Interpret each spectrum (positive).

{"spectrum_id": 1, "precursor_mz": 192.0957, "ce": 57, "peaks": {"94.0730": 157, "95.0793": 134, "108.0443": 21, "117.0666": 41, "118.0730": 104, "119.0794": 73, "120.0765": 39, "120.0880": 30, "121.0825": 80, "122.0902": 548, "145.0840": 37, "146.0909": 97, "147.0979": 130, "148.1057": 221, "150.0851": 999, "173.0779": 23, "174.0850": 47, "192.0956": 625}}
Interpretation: Losses from the precursor: C2H2O to 150.0851, CO2 to 148.1057. Observed at 6.8 min.

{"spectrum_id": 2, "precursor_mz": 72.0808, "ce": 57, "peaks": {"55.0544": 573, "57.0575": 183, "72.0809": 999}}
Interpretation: Composition C4H10N+; not identified further. May be an in-source fragment. Observed at 6.8 min.
Assigned peaks: 72.0809 C4H10N+ precursor; 55.0544 C4H7+ loss of NH3

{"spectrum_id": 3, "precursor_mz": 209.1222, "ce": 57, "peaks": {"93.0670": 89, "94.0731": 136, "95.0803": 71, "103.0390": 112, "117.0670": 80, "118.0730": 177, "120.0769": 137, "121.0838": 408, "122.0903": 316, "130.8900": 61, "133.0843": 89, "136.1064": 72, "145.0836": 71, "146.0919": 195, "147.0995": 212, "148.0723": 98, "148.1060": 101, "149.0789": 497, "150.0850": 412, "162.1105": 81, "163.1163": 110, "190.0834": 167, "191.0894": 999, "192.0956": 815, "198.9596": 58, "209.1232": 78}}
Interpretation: Losses from the precursor: NH3 to 192.0956, CH2O2 to 163.1163. Observed at 6.8 min.

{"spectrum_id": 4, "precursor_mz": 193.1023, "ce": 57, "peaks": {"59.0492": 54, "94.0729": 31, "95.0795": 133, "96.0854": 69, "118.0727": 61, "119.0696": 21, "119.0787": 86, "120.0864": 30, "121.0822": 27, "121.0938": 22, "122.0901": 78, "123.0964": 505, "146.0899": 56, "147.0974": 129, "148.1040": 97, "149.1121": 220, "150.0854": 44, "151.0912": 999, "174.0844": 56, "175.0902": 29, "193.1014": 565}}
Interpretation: Losses from the precursor: C2H2O to 151.0912, CO2 to 149.1121, CH2O2 to 147.0974. By mass alone: 59.0492 C3H7O+. Observed at 6.8 min.

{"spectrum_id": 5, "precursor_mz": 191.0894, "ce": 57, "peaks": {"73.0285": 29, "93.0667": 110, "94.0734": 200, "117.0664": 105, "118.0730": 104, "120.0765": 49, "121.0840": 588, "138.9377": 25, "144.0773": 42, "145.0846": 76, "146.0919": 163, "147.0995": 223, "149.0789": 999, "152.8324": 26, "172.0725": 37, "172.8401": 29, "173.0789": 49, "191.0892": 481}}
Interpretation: Losses from the precursor: C2H2O to 149.0789, CO2 to 147.0995. By mass alone: 146.0919 C5H12N3O2+. Observed at 6.8 min.

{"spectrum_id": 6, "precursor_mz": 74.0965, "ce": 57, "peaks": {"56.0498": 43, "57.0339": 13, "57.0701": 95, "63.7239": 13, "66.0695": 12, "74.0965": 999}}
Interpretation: Composition C4H12N+; not identified further. Likely class: Organonitrogen compounds. May be an in-source fragment. Observed at 6.8 min.
Assigned peaks: 74.0965 C4H12N+ precursor; 57.0701 C4H9+ loss of NH3

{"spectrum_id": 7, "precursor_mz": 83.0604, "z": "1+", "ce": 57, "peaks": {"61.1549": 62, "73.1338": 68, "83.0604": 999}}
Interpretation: Composition C4H7N2+; not identified further. This scan alone may not settle the call. Observed at 6.8 min.

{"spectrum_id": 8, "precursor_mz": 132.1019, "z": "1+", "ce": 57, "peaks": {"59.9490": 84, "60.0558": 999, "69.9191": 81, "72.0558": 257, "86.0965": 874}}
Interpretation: Likely formula C6H13NO2 ([M+H]+, ion C6H14NO2+). Observed at 6.8 min.

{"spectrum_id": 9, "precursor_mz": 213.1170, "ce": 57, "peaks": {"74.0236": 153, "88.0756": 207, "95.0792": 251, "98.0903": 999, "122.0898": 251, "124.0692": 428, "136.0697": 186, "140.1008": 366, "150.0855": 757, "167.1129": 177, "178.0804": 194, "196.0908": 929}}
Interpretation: Losses from the precursor: NH3 to 196.0908, H2O + NH3 to 178.0804. Observed at 6.8 min.

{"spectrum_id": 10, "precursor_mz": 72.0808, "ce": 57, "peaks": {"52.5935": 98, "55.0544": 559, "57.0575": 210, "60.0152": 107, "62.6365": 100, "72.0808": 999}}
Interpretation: Composition C4H10N+; not identified further. May be an in-source fragment. Observed at 6.9 min.
Assigned peaks: 72.0808 C4H10N+ precursor; 55.0544 C4H7+ loss of NH3

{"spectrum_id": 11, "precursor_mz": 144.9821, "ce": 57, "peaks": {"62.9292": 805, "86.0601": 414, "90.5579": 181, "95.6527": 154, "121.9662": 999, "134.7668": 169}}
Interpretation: Reads as inorganic or metal-containing ion. This scan alone may not settle the call. Observed at 6.9 min.

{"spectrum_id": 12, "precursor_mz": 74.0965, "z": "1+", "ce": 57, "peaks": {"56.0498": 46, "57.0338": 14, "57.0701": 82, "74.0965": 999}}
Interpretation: Composition C4H12N+; not identified further. Likely class: Organonitrogen compounds. May be an in-source fragment. Observed at 6.9 min.
Assigned peaks: 74.0965 C4H12N+ precursor; 57.0701 C4H9+ loss of NH3

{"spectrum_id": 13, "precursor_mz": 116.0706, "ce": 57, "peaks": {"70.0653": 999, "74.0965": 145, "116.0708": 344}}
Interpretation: Likely Proline, O=C(O)C1CCCN1 or a close isomer (C5H9NO2, [M+H]+). Likely class: Carboxylic acids and derivatives. Observed at 6.9 min.
Ranked candidates for C5H9NO2 [M+H]+: 40% Proline, O=C(O)C1CCCN1; 3% 2-(prop-1-enylamino)acetic acid, CC=CNCC(=O)O; 57% something else
Assigned peaks: 116.0708 C5H10NO2+ precursor; 70.0653 C4H8N+ loss of CH2O2

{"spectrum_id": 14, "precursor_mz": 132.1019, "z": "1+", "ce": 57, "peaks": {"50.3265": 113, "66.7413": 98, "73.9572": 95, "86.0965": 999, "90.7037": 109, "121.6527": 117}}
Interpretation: Tentatively Leucine, CC(C)CC(N)C(=O)O or a related isomer (C6H13NO2, [M+H]+). Likely class: Carboxylic acids and derivatives. This scan alone may not settle the call. Observed at 6.9 min.
Ranked candidates for C6H13NO2 [M+H]+: 52% Leucine, CC(C)CC(N)C(=O)O; 8% Isoleucine, CCC(C)C(N)C(=O)O; 40% something else
Assigned peaks: 86.0965 C5H12N+ loss of CH2O2

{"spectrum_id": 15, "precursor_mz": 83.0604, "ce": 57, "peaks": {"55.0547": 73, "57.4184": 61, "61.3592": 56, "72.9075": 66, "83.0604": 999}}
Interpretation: Composition C4H7N2+; not identified further. This scan alone may not settle the call. Observed at 6.9 min.

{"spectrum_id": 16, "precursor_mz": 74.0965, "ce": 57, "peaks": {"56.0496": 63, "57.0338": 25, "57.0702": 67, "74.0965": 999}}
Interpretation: Composition C4H12N+; not identified further. Observed at 6.9 min.

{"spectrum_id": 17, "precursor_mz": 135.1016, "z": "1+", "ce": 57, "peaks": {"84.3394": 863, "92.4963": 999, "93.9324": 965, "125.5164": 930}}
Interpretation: Composition C6H15O3+; not identified further. This scan alone may not settle the call. Some main peaks are unassigned, so the spectrum may be mixed. Observed at 7.0 min.

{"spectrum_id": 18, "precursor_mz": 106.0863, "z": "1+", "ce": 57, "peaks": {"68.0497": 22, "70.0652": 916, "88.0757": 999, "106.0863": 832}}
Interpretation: Likely Diethanolamine, OCCNCCO or a close isomer (C4H11NO2, [M+H]+). Observed at 7.0 min.
Ranked candidates for C4H11NO2 [M+H]+: 43% Diethanolamine, OCCNCCO; 57% something else
Assigned peaks: 106.0863 C4H12NO2+ precursor; 88.0757 C4H10NO+ loss of H2O; 70.0652 C4H8N+ loss of 2 H2O

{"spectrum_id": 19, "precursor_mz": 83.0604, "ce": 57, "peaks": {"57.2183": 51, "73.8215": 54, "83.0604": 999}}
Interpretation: Composition C4H7N2+; not identified further. This scan alone may not settle the call. Observed at 7.0 min.

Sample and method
Mass spectrometer: Thermo Q Exactive HF hybrid Orbitrap
Run type: blank
Project: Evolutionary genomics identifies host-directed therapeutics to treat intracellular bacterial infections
